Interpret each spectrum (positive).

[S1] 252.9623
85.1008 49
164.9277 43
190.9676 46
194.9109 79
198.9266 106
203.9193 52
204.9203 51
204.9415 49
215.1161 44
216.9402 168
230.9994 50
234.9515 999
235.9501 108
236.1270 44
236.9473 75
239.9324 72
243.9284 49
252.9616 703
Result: Likely inorganic or metal-containing ion. (p = 0.80). Elutes at 288 s.

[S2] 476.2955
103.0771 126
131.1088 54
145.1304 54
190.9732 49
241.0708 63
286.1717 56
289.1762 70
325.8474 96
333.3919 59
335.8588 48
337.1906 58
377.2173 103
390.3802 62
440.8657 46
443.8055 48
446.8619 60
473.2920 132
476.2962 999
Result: Fragments with one fitting formula: 103.0771 C5H11O2+. Formula: undetermined. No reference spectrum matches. Elutes at 321 s.

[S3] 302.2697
132.0779 49
183.1792 54
188.0938 55
200.2020 78 C12H26NO+
214.9292 56
226.2112 51
234.2137 47
236.2350 310 C16H30N+
243.9072 48
248.2389 75 C17H30N+
264.2336 79
266.2466 999 C17H32NO+
266.2961 105
267.2539 239
268.9237 51
284.2589 238 C17H34NO2+
285.2643 108
302.2676 178 C17H36NO3+ (precursor)
Result: A weak lead: SPB 17:1;O3, C17H35NO3, [M+H]+. (p = 0.64). Elutes at 274 s.

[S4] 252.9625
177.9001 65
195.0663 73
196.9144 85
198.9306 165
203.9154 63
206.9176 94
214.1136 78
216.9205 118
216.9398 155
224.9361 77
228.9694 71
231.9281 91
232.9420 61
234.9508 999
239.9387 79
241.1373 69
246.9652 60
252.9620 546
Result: Likely inorganic or metal-containing ion. This scan alone may not settle the call. (p = 0.77). Elutes at 322 s.

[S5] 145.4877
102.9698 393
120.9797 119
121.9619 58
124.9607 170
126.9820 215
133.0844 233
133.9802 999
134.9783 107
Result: Likely inorganic or metal-containing ion. This scan alone may not settle the call. (p = 0.69). Elutes at 278 s.

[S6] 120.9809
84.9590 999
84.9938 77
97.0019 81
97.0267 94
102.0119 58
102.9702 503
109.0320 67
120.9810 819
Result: Likely inorganic or metal-containing ion. This scan alone may not settle the call. (p = 0.58). Elutes at 293 s.

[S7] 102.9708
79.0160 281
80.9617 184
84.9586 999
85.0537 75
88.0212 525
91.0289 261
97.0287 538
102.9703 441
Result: Likely inorganic or metal-containing ion. This scan alone may not settle the call. (p = 0.73). Elutes at 318 s.

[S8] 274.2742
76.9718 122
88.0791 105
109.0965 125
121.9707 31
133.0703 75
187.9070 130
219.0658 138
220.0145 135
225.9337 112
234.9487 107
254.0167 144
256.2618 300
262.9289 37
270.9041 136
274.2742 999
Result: Ion formula probably C16H36NO2+. Elutes at 302 s.

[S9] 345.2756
226.2165 999 C14H28NO+
227.2207 194
345.2751 509 C18H37N2O4+ (precursor)
Result: C18H37N2O4+; most likely C18H36N2O4 as [M+H]+. No structure assigned. This scan alone may not settle the call. (p = 0.91). Elutes at 272 s.
Chance of each structure for C18H36N2O4 [M+H]+: CCCCCCCCCCCC(=O)NCCN(CCO)CC(=O)O: 0.46; none of these: 0.54

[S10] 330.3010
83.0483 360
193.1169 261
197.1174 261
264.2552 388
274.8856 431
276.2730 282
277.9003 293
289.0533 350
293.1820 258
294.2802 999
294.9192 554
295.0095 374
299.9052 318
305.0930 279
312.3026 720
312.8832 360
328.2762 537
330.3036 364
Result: Ion formula probably C19H40NO3+. Some main peaks are unassigned, so the spectrum may be mixed. Elutes at 306 s.

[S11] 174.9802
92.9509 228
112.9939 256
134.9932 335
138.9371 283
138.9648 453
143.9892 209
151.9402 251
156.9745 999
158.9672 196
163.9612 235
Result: Likely inorganic or metal-containing ion. This scan alone may not settle the call. (p = 0.70). Elutes at 287 s.

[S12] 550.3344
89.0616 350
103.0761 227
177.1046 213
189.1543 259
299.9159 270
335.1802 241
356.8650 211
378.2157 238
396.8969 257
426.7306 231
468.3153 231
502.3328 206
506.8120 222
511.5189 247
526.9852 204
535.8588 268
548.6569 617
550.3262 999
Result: Losses from the precursor: CH4S to 502.3328. Fragments with one fitting formula: 89.0616 C4H9O2+. Possible markers: 89.0616 (polyethylene glycol unit). Formula: undetermined. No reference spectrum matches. Elutes at 297 s.

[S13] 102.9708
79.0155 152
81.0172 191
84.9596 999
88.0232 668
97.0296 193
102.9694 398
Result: Likely inorganic or metal-containing ion. This scan alone may not settle the call. (p = 0.73). Elutes at 277 s.

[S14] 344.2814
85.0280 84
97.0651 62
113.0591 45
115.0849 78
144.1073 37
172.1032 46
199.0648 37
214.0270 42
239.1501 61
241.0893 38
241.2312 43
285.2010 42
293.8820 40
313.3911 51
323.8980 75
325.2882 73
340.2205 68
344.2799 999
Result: Ion formula probably C19H38NO4+. This scan alone may not settle the call. Elutes at 298 s.

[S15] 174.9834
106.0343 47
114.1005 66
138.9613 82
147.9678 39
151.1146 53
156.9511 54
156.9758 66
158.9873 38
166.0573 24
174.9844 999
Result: Likely inorganic or metal-containing ion. This scan alone may not settle the call. (p = 0.75). Elutes at 288 s.

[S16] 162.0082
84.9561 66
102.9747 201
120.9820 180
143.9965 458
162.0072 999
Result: Likely metal adduct ion. (p = 0.66). Elutes at 300 s.

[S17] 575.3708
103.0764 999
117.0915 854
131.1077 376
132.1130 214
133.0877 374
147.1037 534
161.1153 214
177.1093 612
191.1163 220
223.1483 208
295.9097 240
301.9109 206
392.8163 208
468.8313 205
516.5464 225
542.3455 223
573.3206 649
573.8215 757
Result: Fragments with one fitting formula: 132.1130 C5H14N3O+. Formula: undetermined. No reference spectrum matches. Elutes at 318 s.

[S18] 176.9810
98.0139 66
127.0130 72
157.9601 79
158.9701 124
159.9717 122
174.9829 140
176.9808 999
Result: Likely inorganic or metal-containing ion. This scan alone may not settle the call. (p = 0.77). Elutes at 302 s.

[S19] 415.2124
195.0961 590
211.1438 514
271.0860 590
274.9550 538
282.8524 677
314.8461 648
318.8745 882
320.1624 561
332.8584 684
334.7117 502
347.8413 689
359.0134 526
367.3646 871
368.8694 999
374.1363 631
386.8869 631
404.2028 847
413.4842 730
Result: Ion formula probably C24H31O6+. This scan alone may not settle the call. Some main peaks are unassigned, so the spectrum may be mixed. Elutes at 313 s.

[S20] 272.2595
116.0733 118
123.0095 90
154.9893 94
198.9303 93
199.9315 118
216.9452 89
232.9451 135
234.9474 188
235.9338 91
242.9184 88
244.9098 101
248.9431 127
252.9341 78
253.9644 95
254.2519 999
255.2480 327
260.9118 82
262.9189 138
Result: Ion formula probably C16H34NO2+. Some main peaks are unassigned, so the spectrum may be mixed. Elutes at 295 s.

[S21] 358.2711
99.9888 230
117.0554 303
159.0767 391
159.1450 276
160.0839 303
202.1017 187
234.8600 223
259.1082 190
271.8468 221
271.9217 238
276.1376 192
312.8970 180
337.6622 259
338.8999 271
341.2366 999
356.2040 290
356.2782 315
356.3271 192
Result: Ion formula probably C18H36N3O4+. This scan alone may not settle the call. Some main peaks are unassigned, so the spectrum may be mixed. Elutes at 296 s.

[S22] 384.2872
99.0803 94 C6H11O+
109.1041 133
110.1054 77
121.1426 90
159.0763 224 C6H11N2O3+
176.1080 88 C11H14NO+
177.0564 94 C10H9O3+
192.1796 85
282.8549 91
308.9017 81
310.8619 76
336.8852 134
341.8702 89
342.1914 93
367.2594 999 C20H35N2O4+
368.2668 188
368.8648 144
382.2202 122
Result: Likely the lipid FA 14:1 amide of citrulline (C20H37N3O4, [M+H]+). This scan alone may not settle the call. (p = 0.73). Elutes at 313 s.

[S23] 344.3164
81.0692 109 C6H9+
220.1103 84
230.1250 120
256.1575 113
265.1591 99
278.2826 203 C19H36N+
288.2656 204
290.2841 120 C20H36N+
292.2688 99
301.0361 105
308.2933 999 C20H38NO+
308.9151 188
309.2886 120
326.3021 318 C20H40NO2+
336.9001 109
339.4057 97
342.3533 101
342.3912 88
Result: A weak lead: Cer 20:0;O2, C20H41NO3, [M+H]+. (p = 0.58). Elutes at 321 s.

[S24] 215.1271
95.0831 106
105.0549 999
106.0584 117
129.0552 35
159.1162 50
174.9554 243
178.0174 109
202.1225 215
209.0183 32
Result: Tentative formulas, best first: C11H19O4+ (45% of fragment height). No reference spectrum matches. Elutes at 281 s.

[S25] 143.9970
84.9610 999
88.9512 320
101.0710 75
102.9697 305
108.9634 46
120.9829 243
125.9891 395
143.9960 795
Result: Likely inorganic or metal-containing ion. (p = 0.80). Elutes at 309 s.

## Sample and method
Organism: Homo sapiens
Acquired on: maXis
Preparation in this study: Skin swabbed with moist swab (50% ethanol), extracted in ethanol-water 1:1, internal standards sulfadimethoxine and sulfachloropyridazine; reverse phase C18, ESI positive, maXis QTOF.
Material: facial skin swab
Method: C18 reverse phase, ESI positive, maXis
Extract: ethanol-water 1:1
Clinical group: healthy
Dataset: Shiseido skin samples
Keywords: skin, beauty products
